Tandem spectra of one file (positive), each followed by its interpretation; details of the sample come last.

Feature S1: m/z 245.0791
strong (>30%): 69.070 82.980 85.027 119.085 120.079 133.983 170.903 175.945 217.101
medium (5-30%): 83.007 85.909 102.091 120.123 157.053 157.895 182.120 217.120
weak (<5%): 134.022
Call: Low-mass fragments fit 119.085 C9H11+, 69.070 C5H9+. Eluted at 14.5 min.

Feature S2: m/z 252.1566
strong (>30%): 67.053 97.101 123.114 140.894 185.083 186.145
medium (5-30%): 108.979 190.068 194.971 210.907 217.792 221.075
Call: Composition C12H23NNaO3+; not identified further. Another ion of the same compound would help confirm this. Eluted at 14.6 min.

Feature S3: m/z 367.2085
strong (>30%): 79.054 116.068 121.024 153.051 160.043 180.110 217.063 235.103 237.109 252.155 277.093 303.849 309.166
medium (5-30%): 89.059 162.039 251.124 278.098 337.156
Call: Low-mass fragments fit 89.059 C4H9O2+, 79.054 C6H7+. Commonly read as 89.059 (polyethylene glycol unit), though other structures fit. Eluted at 14.4 min.

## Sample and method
Source: Homo sapiens
Mass spectrometer: 6540 Q-TOF LC/MS
Study design: Human MAIT cells from healthy donors were stimulated for 16 h with cytokines (IL-12/IL-18), anti-CD3/CD28 antibodies or both, and compared with unstimulated cells. The study asks how TCR-dependent and TCR-independent stimulation change the intracellular metabolome.
Material: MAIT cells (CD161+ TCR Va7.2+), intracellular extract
Time: 16 h
Treatment: IL-12/IL-18 cytokines
Data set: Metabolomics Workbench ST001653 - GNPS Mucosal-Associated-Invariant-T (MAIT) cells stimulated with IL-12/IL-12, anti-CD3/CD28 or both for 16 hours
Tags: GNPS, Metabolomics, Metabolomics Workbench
